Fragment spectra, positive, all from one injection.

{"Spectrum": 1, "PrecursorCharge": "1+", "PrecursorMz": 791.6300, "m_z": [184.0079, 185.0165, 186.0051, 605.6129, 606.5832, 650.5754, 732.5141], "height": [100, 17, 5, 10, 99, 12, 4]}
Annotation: Ion formula probably C44H89NO8P+. What was isolated is the M+1 isotope of that ion. It comes off at 3299 s.

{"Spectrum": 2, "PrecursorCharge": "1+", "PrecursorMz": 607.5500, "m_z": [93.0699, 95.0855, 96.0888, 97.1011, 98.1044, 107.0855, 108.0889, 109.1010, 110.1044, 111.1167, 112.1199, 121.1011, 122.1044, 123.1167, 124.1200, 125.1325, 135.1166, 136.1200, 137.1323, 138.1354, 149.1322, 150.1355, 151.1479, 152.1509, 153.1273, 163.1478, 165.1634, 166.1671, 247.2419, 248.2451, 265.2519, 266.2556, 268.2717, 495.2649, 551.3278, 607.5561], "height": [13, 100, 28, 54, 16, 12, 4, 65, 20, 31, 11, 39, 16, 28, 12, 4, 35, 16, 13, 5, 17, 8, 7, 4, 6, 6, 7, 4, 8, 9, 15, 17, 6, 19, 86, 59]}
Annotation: Small ions: 165.1634 C12H21+, 163.1478 C12H19+, 153.1273 C10H17O+, 151.1479 C11H19+, 149.1322 C11H17+, 137.1323 C10H17+, 135.1166 C10H15+, 123.1167 C9H15+, 121.1011 C9H13+, 111.1167 C8H15+, 109.1010 C8H13+, 107.0855 C8H11+, 97.1011 C7H13+, 95.0855 C7H11+, 93.0699 C7H9+. It comes off at 3042 s.

{"Spectrum": 3, "PrecursorCharge": "1+", "PrecursorMz": 620.6300, "m_z": [252.2687, 253.2719, 264.2684, 265.2717, 266.2843, 282.2789, 283.2823, 284.2949, 354.3727, 602.6227], "height": [7, 7, 20, 22, 100, 4, 5, 14, 36, 37], "ion": ["C17H34N+", "", "C18H34N+", "", "C18H36N+", "C18H36NO+", "", "C18H38NO+", "C23H48NO+", "C41H80NO+ loss of H2O"]}
Annotation: C41H82NO2+; most likely C41H81NO2 as [M+H]+. No structure assigned. Estimated probability 0.86. It comes off at 3568 s.
Chance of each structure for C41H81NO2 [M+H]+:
CCCCCCCCCCCCCC=CC(O)C(C)NC(=O)CCCCCCCCCCCCCCCCCCCCCC (in silico), p=15%
none of these, p=85%

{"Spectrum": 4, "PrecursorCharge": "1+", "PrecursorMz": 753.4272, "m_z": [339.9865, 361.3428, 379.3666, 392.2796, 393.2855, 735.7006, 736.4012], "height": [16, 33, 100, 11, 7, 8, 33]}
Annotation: Losses from the precursor: NH3 to 736.4012. Candidate ion formulas, none certain: C40H62N2NaO10+ (score 0.27, explains 78%). It comes off at 3446 s.

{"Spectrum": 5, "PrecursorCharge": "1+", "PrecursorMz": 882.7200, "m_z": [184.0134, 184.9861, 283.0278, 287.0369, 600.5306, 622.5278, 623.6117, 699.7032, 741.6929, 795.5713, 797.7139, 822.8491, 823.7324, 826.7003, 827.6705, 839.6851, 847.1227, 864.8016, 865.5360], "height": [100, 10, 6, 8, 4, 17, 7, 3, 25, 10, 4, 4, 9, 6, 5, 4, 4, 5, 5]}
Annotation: Ion formula probably C52H99NO7P+. What was isolated is the M+2 isotope of that ion. Estimated probability 0.53. It comes off at 3635 s.

{"Spectrum": 6, "PrecursorCharge": "1+", "PrecursorMz": 718.5700, "m_z": [184.0273, 340.2804, 378.2889, 379.2667, 380.2734, 393.2946, 478.3480, 577.5605, 700.5999], "height": [100, 3, 6, 12, 7, 3, 6, 47, 5], "ion": ["C8H9O3P+•", "", "", "", "", "", "", "", ""]}
Annotation: Ion formula probably C40H81NO7P+. This scan alone may not settle the call. Estimated probability 0.66. It comes off at 3061 s.

{"Spectrum": 7, "PrecursorCharge": "1+", "PrecursorMz": 663.4524, "m_z": [439.2025, 495.2651, 551.3282, 607.3906, 663.4521], "height": [15, 100, 62, 24, 5], "ion": ["C26H32O4P+", "C30H40O4P+", "C34H48O4P+", "C38H56O4P+ loss of C4H8", "C42H64O4P+ (precursor)"]}
Annotation: [M+H]+ of C42H63O4P; probably Tris(2,4-di-tert-butylphenyl)phosphate, CC(C)(C)c1ccc(OP(=O)(Oc2ccc(C(C)(C)C)cc2C(C)(C)C)Oc2ccc(C(C)(C)C)cc2C(C)(C)C)c(C(C)(C)C)c1 or a near isomer. Estimated probability 0.75. It comes off at 3120 s.
Chance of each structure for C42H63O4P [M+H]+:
Tris(2,4-di-tert-butylphenyl)phosphate, CC(C)(C)c1ccc(OP(=O)(Oc2ccc(C(C)(C)C)cc2C(C)(C)C)Oc2ccc(C(C)(C)C)cc2C(C)(C)C)c(C(C)(C)C)c1, p=40%
tris(3,5-ditert-butylphenyl) phosphate, CC(C)(C)c1cc(OP(=O)(Oc2cc(C(C)(C)C)cc(C(C)(C)C)c2)Oc2cc(C(C)(C)C)cc(C(C)(C)C)c2)cc(C(C)(C)C)c1, p=4%
none of these, p=56%

{"Spectrum": 8, "PrecursorCharge": "1+", "PrecursorMz": 663.4514, "m_z": [439.2032, 495.2651, 551.3282, 607.3904, 663.4532], "height": [15, 100, 92, 55, 14], "ion": ["C26H32O4P+", "C30H40O4P+", "C34H48O4P+", "C38H56O4P+ loss of C4H8", "C42H64O4P+ (precursor)"]}
Annotation: [M+H]+ of C42H63O4P; probably Tris(2,4-di-tert-butylphenyl)phosphate, CC(C)(C)c1ccc(OP(=O)(Oc2ccc(C(C)(C)C)cc2C(C)(C)C)Oc2ccc(C(C)(C)C)cc2C(C)(C)C)c(C(C)(C)C)c1 or a near isomer. Class: Organic phosphoric acids and derivatives. Estimated probability 0.75. It comes off at 3058 s.
Chance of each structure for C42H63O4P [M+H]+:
Tris(2,4-di-tert-butylphenyl)phosphate, CC(C)(C)c1ccc(OP(=O)(Oc2ccc(C(C)(C)C)cc2C(C)(C)C)Oc2ccc(C(C)(C)C)cc2C(C)(C)C)c(C(C)(C)C)c1, p=40%
tris(3,5-ditert-butylphenyl) phosphate, CC(C)(C)c1cc(OP(=O)(Oc2cc(C(C)(C)C)cc(C(C)(C)C)c2)Oc2cc(C(C)(C)C)cc(C(C)(C)C)c2)cc(C(C)(C)C)c1, p=4%
none of these, p=56%

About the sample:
Source: Homo sapiens
Instrument: LTQ Orbitrap Velos
Study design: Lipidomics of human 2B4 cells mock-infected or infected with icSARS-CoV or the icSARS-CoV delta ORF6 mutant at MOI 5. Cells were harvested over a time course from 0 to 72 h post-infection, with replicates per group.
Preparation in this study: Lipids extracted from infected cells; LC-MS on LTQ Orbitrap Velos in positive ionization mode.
Time: 60 h post-infection
Dose: MOI 5
Material: cells
Strain: 2B4
Method: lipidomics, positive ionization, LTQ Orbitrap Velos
Treatment: icSARS-CoV infection
Data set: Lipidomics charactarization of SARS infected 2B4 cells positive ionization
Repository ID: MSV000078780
